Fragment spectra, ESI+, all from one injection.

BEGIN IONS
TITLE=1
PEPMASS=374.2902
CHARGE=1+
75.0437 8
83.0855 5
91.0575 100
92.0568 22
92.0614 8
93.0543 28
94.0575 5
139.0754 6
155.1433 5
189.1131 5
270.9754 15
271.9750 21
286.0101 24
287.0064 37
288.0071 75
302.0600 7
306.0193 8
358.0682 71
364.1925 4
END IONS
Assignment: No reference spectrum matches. No formula scored well. Small ions: 155.1433 C10H19O+, 93.0543 C3H9O3+, 83.0855 C6H11+, 75.0437 C3H7O2+. Retention time: 11.2 min.

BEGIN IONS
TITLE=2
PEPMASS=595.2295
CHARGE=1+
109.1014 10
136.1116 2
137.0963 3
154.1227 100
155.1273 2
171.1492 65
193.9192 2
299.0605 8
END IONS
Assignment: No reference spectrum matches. Formula candidates: C31H35N2O10+ (91% of fragment height). Small ions: 154.1227 C9H16NO+, 109.1014 C8H13+. Retention time: 11.3 min.

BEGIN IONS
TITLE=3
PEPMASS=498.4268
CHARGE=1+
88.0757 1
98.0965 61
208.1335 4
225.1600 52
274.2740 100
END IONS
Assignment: Tentative composition C28H56N3O4+. (p = 0.76). Retention time: 8.9 min.
Assigned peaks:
274.2740 C16H36NO2+
225.1600 C12H21N2O2+
208.1335 C12H18NO2+
98.0965 C6H12N+

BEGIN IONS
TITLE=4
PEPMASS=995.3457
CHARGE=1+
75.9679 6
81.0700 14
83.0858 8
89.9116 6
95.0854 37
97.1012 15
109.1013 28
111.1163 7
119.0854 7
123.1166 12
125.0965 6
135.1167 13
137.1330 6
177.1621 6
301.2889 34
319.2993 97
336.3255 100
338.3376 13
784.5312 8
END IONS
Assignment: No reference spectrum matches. No formula scored well. Small ions: 137.1330 C10H17+, 135.1167 C10H15+, 125.0965 C8H13O+, 123.1166 C9H15+, 119.0854 C9H11+, 111.1163 C8H15+, 109.1013 C8H13+, 97.1012 C7H13+, 95.0854 C7H11+, 83.0858 C6H11+, 81.0700 C6H9+. Retention time: 12.2 min.

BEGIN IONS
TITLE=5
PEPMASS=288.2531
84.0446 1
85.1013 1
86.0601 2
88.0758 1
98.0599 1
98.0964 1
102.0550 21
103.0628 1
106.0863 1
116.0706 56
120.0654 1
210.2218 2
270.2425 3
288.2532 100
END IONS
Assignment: Tentatively 2-(dodecylamino)-3-hydroxybutanoic acid, CCCCCCCCCCCCNC(C(=O)O)C(C)O or a related isomer (C16H33NO3, [M+H]+). (p = 0.59). Retention time: 9.0 min.
Chance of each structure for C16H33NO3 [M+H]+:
2-(dodecylamino)-3-hydroxybutanoic acid, CCCCCCCCCCCCNC(C(=O)O)C(C)O (0.59)
none of these (0.41)
Assigned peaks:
288.2532 C16H34NO3+ precursor
270.2425 C16H32NO2+ (H2O lost)
210.2218 C14H28N+ (C2H6O3 lost)
116.0706 C5H10NO2+ (C11H24O lost)
102.0550 C4H8NO2+ (C12H26O lost)

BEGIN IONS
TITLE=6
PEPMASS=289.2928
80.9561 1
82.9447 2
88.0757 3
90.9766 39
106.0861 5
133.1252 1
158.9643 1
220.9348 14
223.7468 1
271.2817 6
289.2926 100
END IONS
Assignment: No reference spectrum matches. No formula scored well. Precursor loses H2O to 271.2817. Small ions: 88.0757 C4H10NO+. Retention time: 9.3 min.

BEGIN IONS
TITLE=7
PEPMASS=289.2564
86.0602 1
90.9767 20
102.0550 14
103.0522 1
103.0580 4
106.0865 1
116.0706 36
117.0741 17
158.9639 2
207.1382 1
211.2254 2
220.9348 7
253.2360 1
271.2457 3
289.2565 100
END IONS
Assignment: Tentatively 2-(dodecylamino)-3-hydroxybutanoic acid, CCCCCCCCCCCCNC(C(=O)O)C(C)O or a related isomer (C16H33NO3, [M+H]+). What was isolated is the M+1 isotope of that ion. (p = 0.50). Retention time: 9.0 min.

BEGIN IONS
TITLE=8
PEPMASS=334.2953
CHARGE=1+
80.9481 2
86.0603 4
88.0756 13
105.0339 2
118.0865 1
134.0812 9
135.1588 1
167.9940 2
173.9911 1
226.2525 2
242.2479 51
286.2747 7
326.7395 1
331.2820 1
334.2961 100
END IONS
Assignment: Likely formula C18H39NO4 ([M+H]+, ion C18H40NO4+). (p = 0.81). Retention time: 9.5 min.
Chance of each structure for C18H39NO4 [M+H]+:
CCCCCCCCCCCC[N+]([O-])(CCO)CCOCCO (in silico) (0.12)
3-[2,3-dihydroxypropyl(dodecyl)amino]propane-1,2-diol, CCCCCCCCCCCCN(CC(O)CO)CC(O)CO (0.12)
none of these (0.76)
Assigned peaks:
334.2961 C18H40NO4+ precursor
286.2747 C17H36NO2+ (CH4O2 lost)
242.2479 C15H32NO+ (C3H8O3 lost)
134.0812 C5H12NO3+
88.0756 C4H10NO+
86.0603 C4H8NO+

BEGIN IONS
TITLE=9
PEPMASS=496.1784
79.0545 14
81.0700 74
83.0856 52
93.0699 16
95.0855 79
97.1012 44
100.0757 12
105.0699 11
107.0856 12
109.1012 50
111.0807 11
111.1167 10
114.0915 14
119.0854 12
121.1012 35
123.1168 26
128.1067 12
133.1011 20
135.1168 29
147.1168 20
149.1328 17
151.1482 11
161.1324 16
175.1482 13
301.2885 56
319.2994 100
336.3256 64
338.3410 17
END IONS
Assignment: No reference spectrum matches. No formula scored well. Small ions: 161.1324 C12H17+, 151.1482 C11H19+, 149.1328 C11H17+, 147.1168 C11H15+, 135.1168 C10H15+, 133.1011 C10H13+, 123.1168 C9H15+, 121.1012 C9H13+, 119.0854 C9H11+, 114.0915 C6H12NO+, 111.1167 C8H15+, 111.0807 C7H11O+, 109.1012 C8H13+, 107.0856 C8H11+, 105.0699 C8H9+, 100.0757 C5H10NO+, 97.1012 C7H13+, 95.0855 C7H11+, 93.0699 C7H9+, 83.0856 C6H11+, 81.0700 C6H9+, 79.0545 C6H7+. Retention time: 12.2 min.

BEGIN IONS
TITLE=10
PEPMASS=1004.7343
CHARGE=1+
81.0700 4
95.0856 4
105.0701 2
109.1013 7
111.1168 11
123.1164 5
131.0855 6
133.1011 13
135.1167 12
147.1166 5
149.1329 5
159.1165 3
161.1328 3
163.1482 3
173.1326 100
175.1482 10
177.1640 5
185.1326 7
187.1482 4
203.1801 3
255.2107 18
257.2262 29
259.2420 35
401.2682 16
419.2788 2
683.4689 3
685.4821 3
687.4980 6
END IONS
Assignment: Tentative composition C65H98NO7+. (p = 0.54). Retention time: 12.8 min.
Assigned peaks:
687.4980 C45H67O5+
401.2682 C25H37O4+
259.2420 C19H31+
257.2262 C19H29+
255.2107 C19H27+
185.1326 C14H17+
177.1640 C13H21+
175.1482 C13H19+
173.1326 C13H17+
149.1329 C11H17+
147.1166 C11H15+
135.1167 C10H15+
133.1011 C10H13+
131.0855 C10H11+
123.1164 C9H15+
111.1168 C8H15+
109.1013 C8H13+

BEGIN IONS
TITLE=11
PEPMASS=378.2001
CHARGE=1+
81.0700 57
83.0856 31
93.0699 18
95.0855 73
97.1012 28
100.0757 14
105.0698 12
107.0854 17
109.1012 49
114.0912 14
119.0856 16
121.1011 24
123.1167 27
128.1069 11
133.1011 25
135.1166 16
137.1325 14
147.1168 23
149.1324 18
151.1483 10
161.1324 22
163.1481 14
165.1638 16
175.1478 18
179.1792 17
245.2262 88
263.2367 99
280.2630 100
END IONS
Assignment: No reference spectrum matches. No formula scored well. Small ions: 165.1638 C12H21+, 163.1481 C12H19+, 161.1324 C12H17+, 151.1483 C11H19+, 149.1324 C11H17+, 147.1168 C11H15+, 137.1325 C10H17+, 135.1166 C10H15+, 133.1011 C10H13+, 123.1167 C9H15+, 121.1011 C9H13+, 119.0856 C9H11+, 109.1012 C8H13+, 107.0854 C8H11+, 105.0698 C8H9+, 97.1012 C7H13+, 95.0855 C7H11+, 93.0699 C7H9+, 83.0856 C6H11+, 81.0700 C6H9+. Retention time: 10.5 min.

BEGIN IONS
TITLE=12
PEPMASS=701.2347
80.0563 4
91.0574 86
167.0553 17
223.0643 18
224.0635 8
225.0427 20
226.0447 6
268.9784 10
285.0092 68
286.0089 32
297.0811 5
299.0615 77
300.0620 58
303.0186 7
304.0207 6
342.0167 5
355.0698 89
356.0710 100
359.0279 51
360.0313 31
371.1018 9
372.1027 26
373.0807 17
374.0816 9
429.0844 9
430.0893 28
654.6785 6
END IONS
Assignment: Reads as siloxane background ion. (p = 0.95). Retention time: 12.0 min.

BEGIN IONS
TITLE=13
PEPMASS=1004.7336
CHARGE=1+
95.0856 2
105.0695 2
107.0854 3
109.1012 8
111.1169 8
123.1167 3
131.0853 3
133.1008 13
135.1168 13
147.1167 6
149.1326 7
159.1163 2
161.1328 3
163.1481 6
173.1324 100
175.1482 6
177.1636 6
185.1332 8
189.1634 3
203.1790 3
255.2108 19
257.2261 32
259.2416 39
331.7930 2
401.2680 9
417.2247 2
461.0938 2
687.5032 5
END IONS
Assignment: Tentative composition C65H98NO7+. (p = 0.54). Retention time: 11.1 min.
Assigned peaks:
401.2680 C25H37O4+
259.2416 C19H31+
257.2261 C19H29+
255.2108 C19H27+
185.1332 C14H17+
177.1636 C13H21+
175.1482 C13H19+
173.1324 C13H17+
163.1481 C12H19+
149.1326 C11H17+
147.1167 C11H15+
135.1168 C10H15+
133.1008 C10H13+
111.1169 C8H15+
109.1012 C8H13+

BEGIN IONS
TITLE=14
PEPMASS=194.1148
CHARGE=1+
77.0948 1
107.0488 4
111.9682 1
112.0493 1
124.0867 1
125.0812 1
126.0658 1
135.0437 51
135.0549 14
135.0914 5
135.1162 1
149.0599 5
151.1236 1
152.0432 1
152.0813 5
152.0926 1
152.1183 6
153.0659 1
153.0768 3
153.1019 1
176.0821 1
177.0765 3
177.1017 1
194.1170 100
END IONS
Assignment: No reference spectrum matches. No formula scored well. Small ions: 152.0813 C7H10N3O+, 135.0914 C8H11N2+. Retention time: 10.8 min.

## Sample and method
Mass spectrometer: Q Exactive
Method: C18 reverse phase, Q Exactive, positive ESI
Run type: blank
Data set: Lab ETNP 2017 and 2018
